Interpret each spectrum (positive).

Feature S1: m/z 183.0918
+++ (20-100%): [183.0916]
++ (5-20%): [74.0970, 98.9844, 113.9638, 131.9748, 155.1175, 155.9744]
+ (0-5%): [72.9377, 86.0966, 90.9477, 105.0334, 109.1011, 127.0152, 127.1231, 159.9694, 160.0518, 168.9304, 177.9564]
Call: Tentative composition C12H11N2+. Another ion of the same compound would help confirm this. Elutes at 2.9 min.

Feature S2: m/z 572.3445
+++ (20-100%): [70.0658 [C4H8N+], 169.1333 [C9H17N2O+], 217.1322 [C11H15N5+•], 473.2759 [C25H37N4O5+ (loss of C5H9NO)]]
++ (5-20%): [72.0812 [C4H10N+], 98.0603 [C5H8NO+], 120.0809 [C8H10N+], 126.0552 [C6H8NO2+], 197.1282 [C10H17N2O2+], 224.8561, 245.1290 [C14H17N2O2+]]
+ (0-5%): [96.1185, 279.1714 [C15H23N2O3+]]
Call: Tentatively CC(C)CC(NC(=O)C(Cc1ccccc1)NC(=O)C1CCCN1C(=O)C1CCCN1C(=O)C(N)C(C)C)C(=O)O or a related isomer (C30H45N5O6, [M+H]+). Elutes at 3.2 min.
Structure candidates for C30H45N5O6 [M+H]+, most likely first: CC(C)CC(NC(=O)C(Cc1ccccc1)NC(=O)C1CCCN1C(=O)C1CCCN1C(=O)C(N)C(C)C)C(=O)O (59%); none of these (41%)

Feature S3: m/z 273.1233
+++ (20-100%): [84.0813 [C5H10N+ (loss of C10H7NO3)], 162.0547 [C9H8NO2+ (loss of C6H9NO)], 273.1232 [precursor]]
++ (5-20%): [218.7829, 218.8096]
Call: Likely formula C15H16N2O3 ([M+H]+, ion C15H17N2O3+). Elutes at 2.7 min.
Structure candidates for C15H16N2O3 [M+H]+, most likely first: 1-amino-N-(2-oxochromen-6-yl)cyclopentane-1-carboxamide, NC1(C(=O)Nc2ccc3oc(=O)ccc3c2)CCCC1 (12%); none of these (88%)

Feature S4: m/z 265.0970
+++ (20-100%): [265.0966 [precursor]]
++ (5-20%): [206.0836 [C14H10N2+•], 247.0862 [C16H11N2O+ (loss of H2O)]]
+ (0-5%): [185.0708 [C11H9N2O+ (loss of C5H4O)], 207.0914 [C14H11N2+ (loss of C2H2O2)], 219.0915 [C15H11N2+ (loss of CH2O2)], 235.0861 [C15H11N2O+ (loss of CH2O)], 248.0932]
Call: Likely Perlolyrine, OCc1ccc(-c2nccc3c2[nH]c2ccccc23)o1 (C16H12N2O2, [M+H]+). Elutes at 2.9 min.
Structure candidates for C16H12N2O2 [M+H]+, most likely first: Perlolyrine, OCc1ccc(-c2nccc3c2[nH]c2ccccc23)o1 (74%); none of these (26%)

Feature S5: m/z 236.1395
+++ (20-100%): [180.0766 [C8H10N3O2+ (loss of C4H8)], 194.0922 [C9H12N3O2+ (loss of C3H6)], 236.1394 [precursor]]
++ (5-20%): [166.0972 [C8H12N3O+ (loss of C4H6O)], 213.0119, 224.8411]
+ (0-5%): [83.0495, 208.1437 [C11H18N3O+ (loss of CO)]]
Call: Tentative composition C12H18N3O2+. Elutes at 2.9 min.

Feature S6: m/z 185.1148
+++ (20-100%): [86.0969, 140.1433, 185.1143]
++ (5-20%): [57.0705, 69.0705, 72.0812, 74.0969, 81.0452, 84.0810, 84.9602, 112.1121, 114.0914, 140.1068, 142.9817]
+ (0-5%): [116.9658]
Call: Small ions: 140.1068 C8H14NO+, 114.0914 C6H12NO+, 112.1121 C7H14N+. Elutes at 2.7 min.

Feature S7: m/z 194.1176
+++ (20-100%): [58.0657 [C3H8N+ (loss of C8H8O2)], 135.0441 [C8H7O2+ (loss of C3H9N)], 141.9704, 170.9729, 194.1174 [precursor]]
++ (5-20%): [82.9333, 107.0494 [C7H7O+ (loss of C4H9NO)], 142.9777, 147.9566, 149.0591 [C9H9O2+ (loss of C2H7N)], 156.9575, 176.1068 [C11H14NO+ (loss of H2O)]]
+ (0-5%): [91.9040, 117.9868]
Call: Composition C11H16NO2+; not identified further. This scan alone may not settle the call. Elutes at 3.0 min.

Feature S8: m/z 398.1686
+++ (20-100%): [137.0686 [C5H10N2NaO+], 398.1684 [precursor]]
++ (5-20%): [222.0497 [C9H11NaO5+•], 256.0951 [C13H15NNaO3+ (loss of C6H10N2O2)]]
+ (0-5%): [167.1418, 208.1619, 227.1714, 381.8050]
Call: Tentative composition C19H25N3NaO5+. Elutes at 3.0 min.

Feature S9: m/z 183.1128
+++ (20-100%): [74.0971 [C4H12N+ (loss of C5H3NO2)], 155.1179 [C8H15N2O+ (loss of CO)], 183.1123 [precursor]]
++ (5-20%): [72.0448 [C3H6NO+ (loss of C6H9NO)], 84.0808 [C5H10N+ (loss of C4H5NO2)], 86.0968 [C5H12N+ (loss of C4H3NO2)], 91.0546 [C7H7+ (loss of C2H8N2O2)], 113.0708 [C5H9N2O+ (loss of C4H6O)], 113.9640, 114.0917 [C6H12NO+ (loss of C3H3NO)], 127.1231 [C7H15N2+ (loss of C2O2)], 131.9739, 132.9585, 155.9743, 177.9565]
+ (0-5%): [72.9374, 159.9684, 160.0781]
Call: Tentative composition C9H15N2O2+. The call may need more than this one scan. Elutes at 3.3 min.
Structure candidates for C9H14N2O2 [M+H]+, most likely first: Cyclo(dehydroala-Leu), C=C1NC(=O)C(CC(C)C)NC1=O (16%); Cyclo-(dehydroAla-Ile), C=C1NC(=O)C(C(C)CC)NC1=O (3%); none of these (81%)

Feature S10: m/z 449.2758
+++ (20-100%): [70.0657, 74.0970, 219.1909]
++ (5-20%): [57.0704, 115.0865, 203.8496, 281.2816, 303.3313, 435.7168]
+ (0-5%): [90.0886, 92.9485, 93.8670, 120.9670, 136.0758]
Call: Small ions: 115.0865 C5H11N2O+, 74.0970 C4H12N+, 70.0657 C4H8N+, 57.0704 C4H9+. Commonly read as 70.0657 (proline immonium), though other structures fit. Elutes at 3.1 min.

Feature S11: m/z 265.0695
+++ (20-100%): [121.0649 [C8H9O+ (loss of C4HN4NaO)], 145.0761 [C9H9N2+ (loss of C3HN2NaO2)], 206.0841, 247.0873, 265.0704 [precursor]]
++ (5-20%): [72.9581, 207.0923, 235.0867]
Call: Likely lumichrome, Cc1cc2nc3[nH]c(=O)[nH]c(=O)c3nc2cc1C (C12H10N4O2, [M+Na]+). Likely class: Pteridines and derivatives. Another ion of the same compound would help confirm this. Elutes at 2.9 min.

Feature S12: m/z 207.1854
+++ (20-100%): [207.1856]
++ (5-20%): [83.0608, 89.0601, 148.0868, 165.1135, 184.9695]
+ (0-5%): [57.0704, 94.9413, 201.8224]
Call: Tentative composition C13H23N2+. Elutes at 2.9 min.

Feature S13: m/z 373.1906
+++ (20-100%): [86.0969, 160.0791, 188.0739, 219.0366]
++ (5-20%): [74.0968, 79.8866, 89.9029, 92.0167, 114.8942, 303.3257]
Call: Tentative composition C24H25N2O2+. Another ion of the same compound would help confirm this. Much of the strong signal is not assigned to this ion. Elutes at 3.2 min.

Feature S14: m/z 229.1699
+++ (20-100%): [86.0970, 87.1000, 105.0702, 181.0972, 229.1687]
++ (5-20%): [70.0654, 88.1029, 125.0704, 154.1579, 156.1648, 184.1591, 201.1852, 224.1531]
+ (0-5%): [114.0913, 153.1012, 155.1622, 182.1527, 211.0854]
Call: Composition C15H21N2+; not identified further. Elutes at 3.1 min.

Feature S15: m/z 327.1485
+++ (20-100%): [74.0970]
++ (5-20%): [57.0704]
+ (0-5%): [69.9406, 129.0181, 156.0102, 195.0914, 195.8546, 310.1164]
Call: Small ions: 74.0970 C4H12N+, 57.0704 C4H9+. Formula candidates: C14H23N4O3S+ (69% of fragment height); C22H19N2O+ (61% of fragment height). Elutes at 2.8 min.

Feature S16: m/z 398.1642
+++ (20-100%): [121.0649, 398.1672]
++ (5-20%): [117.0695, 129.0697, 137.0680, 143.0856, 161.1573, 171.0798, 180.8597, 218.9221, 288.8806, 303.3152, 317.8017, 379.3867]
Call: Small ions: 143.0856 C11H11+, 129.0697 C10H9+, 121.0649 C8H9O+, 117.0695 C9H9+. Elutes at 3.0 min.

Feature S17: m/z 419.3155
+++ (20-100%): [57.0704 [C4H9+], 71.0861 [C5H11+], 85.1018 [C6H13+], 149.0233 [C8H5O3+], 224.8480]
++ (5-20%): [349.7374]
Call: Likely formula C26H42O4 ([M+H]+, ion C26H43O4+). Elutes at 3.0 min.
Structure candidates for C26H42O4 [M+H]+, most likely first: Diisononyl phthalate, CC(C)CCCCCCOC(=O)c1ccccc1C(=O)OCCCCCCC(C)C (30%); Bis(3,5,5-trimethylhexyl) phthalate, CC(CCOC(=O)c1ccccc1C(=O)OCCC(C)CC(C)(C)C)CC(C)(C)C (5%); bis(2,4-dimethylheptyl) benzene-1,2-dicarboxylate, CCCC(C)CC(C)COC(=O)c1ccccc1C(=O)OCC(C)CC(C)CCC (3%); none of these (62%)

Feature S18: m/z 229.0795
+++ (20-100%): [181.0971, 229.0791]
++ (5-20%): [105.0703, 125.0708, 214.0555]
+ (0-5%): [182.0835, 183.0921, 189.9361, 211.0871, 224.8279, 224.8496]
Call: Tentative composition C13H13N2S+. The call may need more than this one scan. Elutes at 3.3 min.

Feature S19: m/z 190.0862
+++ (20-100%): [144.0807 [C10H10N+ (loss of CH2O2)], 172.0753 [C11H10NO+ (loss of H2O)]]
++ (5-20%): [118.0655 [C8H8N+ (loss of C3H4O2)], 147.0794, 167.0550]
+ (0-5%): [166.9816]
Call: Tentatively 2-hydroxy-1-(1H-indol-3-yl)propan-1-one, CC(O)C(=O)c1c[nH]c2ccccc12 (C11H11NO2, [M+H]+). Elutes at 2.8 min.
Structure candidates for C11H11NO2 [M+H]+, most likely first: 2-hydroxy-1-(1H-indol-3-yl)propan-1-one, CC(O)C(=O)c1c[nH]c2ccccc12 (51%); none of these (49%)

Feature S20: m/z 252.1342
+++ (20-100%): [220.0502, 252.1336 [precursor]]
++ (5-20%): [70.0658 [C4H8N+ (loss of C8H10N2O3)], 86.0972 [C5H12N+ (loss of C7H6N2O3)], 152.0580 [C7H8N2O2+•], 179.1175 [C10H15N2O+ (loss of C2H3NO2)], 207.1129 [C11H15N2O2+ (loss of CH3NO)], 209.1275, 223.0933, 223.1103, 235.1071 [C12H15N2O3+ (loss of NH3)]]
+ (0-5%): [71.8779, 81.0284, 97.0649 [C6H9O+ (loss of C6H9N3O2)], 110.0969 [C7H12N+ (loss of C5H6N2O3)], 137.8309, 139.0500 [C6H7N2O2+ (loss of C6H11NO)], 234.8299]
Call: Tentative composition C12H18N3O3+. Elutes at 3.0 min.

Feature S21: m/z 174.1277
+++ (20-100%): [96.0448, 132.0812 [C9H10N+ (loss of C3H6)], 174.1277 [precursor]]
++ (5-20%): [56.9654, 57.0341, 57.0705 [C4H9+ (loss of C8H7N)], 118.0651 [C8H8N+ (loss of C4H8)], 129.0697 [C10H9+ (loss of C2H7N)], 145.0884 [C10H11N+•], 146.0957 [C10H12N+ (loss of C2H4)], 159.1046 [C11H13N+•], 160.0804]
+ (0-5%): [69.0706 [C5H9+ (loss of C7H7N)], 86.0969 [C5H12N+ (loss of C7H4)], 131.0857 [C10H11+ (loss of C2H5N)], 144.0804 [C10H10N+ (loss of C2H6)], 146.0820, 151.0753]
Call: Composition C12H16N+; not identified further. Elutes at 3.1 min.
Structure candidates for C12H15N [M+H]+, most likely first: 2,2,4-Trimethyl-1,2-dihydroquinoline, CC1=CC(C)(C)Nc2ccccc21 (38%); none of these (62%)

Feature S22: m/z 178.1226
+++ (20-100%): [88.0220, 105.0702 [C8H9+ (*CCc1ccccc1)], 122.0969 [C8H12N+ (*NCCc1ccccc1)], 178.1227 [precursor]]
++ (5-20%): [119.0496 [C8H7O+ (loss of C3H9N)]]
+ (0-5%): [133.0285]
Call: Likely N-Phenethylpropionamide, CCC(=O)NCCc1ccccc1 (C11H15NO, [M+H]+). Elutes at 3.2 min.
Structure candidates for C11H15NO [M+H]+, most likely first: N-Phenethylpropionamide, CCC(=O)NCCc1ccccc1 (80%); Metamfepramone, CC(C(=O)c1ccccc1)N(C)C (4%); none of these (16%)

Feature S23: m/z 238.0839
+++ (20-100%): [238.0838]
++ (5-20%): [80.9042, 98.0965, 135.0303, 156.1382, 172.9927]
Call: Composition C13H13NNaO2+; not identified further. Another ion of the same compound would help confirm this. Elutes at 3.0 min.

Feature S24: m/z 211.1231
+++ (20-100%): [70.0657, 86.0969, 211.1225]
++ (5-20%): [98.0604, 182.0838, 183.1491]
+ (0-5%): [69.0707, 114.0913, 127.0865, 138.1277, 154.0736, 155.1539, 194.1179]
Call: Likely formula C14H14N2 ([M+H]+, ion C14H15N2+). Elutes at 2.9 min.

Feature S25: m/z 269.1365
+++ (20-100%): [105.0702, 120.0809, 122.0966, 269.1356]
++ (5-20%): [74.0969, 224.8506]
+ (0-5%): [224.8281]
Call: Small ions: 122.0966 C8H12N+, 120.0809 C8H10N+, 105.0702 C8H9+, 74.0969 C4H12N+. Commonly read as 120.0809 (phenylalanine immonium), though other structures fit. Elutes at 3.2 min.

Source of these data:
Sample origin: Escherichia coli
Acquired on: Q Exactive HF
Preparation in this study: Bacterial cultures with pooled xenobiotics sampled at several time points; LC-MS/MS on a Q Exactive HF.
Run details: time: time point 3; method: Q Exactive HF
Title: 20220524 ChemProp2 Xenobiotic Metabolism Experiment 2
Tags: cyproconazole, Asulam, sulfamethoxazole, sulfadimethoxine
